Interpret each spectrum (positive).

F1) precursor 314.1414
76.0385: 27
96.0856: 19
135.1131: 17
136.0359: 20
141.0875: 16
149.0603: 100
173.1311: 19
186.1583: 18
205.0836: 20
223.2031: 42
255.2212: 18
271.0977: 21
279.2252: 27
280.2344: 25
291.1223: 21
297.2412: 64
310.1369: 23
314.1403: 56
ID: Small ions: 76.0385 C2H6NO2+. Retention time: 379 s.

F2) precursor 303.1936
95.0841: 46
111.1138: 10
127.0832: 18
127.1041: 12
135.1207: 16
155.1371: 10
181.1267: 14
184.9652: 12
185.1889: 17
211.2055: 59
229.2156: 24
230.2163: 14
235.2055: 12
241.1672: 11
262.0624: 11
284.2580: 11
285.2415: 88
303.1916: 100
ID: Best ion formula, uncertain: C17H28NaO3+. This ion alone may not settle the call. Retention time: 386 s.

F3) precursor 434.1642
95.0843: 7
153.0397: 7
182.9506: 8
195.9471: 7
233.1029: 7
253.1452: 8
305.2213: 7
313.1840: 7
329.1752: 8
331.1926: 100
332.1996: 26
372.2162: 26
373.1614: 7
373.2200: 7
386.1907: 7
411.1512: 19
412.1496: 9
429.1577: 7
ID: No confident match or formula. Retention time: 390 s.

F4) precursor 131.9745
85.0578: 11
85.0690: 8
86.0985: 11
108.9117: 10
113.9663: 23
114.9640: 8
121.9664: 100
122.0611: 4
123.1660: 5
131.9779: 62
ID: Likely inorganic or metal-containing ion. Retention time: 398 s.

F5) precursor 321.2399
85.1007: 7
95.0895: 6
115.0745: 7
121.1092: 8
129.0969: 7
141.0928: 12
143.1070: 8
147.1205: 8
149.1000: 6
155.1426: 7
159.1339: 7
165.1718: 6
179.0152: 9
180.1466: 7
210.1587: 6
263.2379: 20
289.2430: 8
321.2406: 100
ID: Best ion formula, uncertain: C20H33O3+. This spectrum alone may not be enough to confirm it. Retention time: 450 s.

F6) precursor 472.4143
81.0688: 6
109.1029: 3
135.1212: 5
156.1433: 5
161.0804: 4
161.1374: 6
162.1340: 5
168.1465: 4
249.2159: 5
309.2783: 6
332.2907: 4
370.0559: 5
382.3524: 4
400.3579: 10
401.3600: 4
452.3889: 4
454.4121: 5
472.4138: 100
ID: Best ion formula, uncertain: C31H54NO2+. Retention time: 539 s.

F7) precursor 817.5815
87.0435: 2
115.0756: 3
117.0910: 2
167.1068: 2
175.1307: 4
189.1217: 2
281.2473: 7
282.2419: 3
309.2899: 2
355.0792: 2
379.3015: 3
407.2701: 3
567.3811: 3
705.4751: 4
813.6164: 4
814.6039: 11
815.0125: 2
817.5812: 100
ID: Best ion formula, uncertain: C48H81O10+. This spectrum alone may not be enough to confirm it. Retention time: 565 s.

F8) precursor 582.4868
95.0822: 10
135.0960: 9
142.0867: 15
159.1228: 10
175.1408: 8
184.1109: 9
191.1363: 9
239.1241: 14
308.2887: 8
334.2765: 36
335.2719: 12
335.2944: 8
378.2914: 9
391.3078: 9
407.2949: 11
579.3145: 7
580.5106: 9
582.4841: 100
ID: Small ions: 159.1228 C6H15N4O+, 142.0867 C7H12NO2+. Retention time: 594 s.

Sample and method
Source: Homo sapiens
Instrument: maXis
Preparation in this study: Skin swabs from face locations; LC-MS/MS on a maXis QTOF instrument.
Treatment: Colgate facial cleanser
Material: facial skin swab
Time: day 14, 84 hours after use
Data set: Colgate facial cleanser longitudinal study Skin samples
Keywords: Facial cleanser, skin, temporal
Accession: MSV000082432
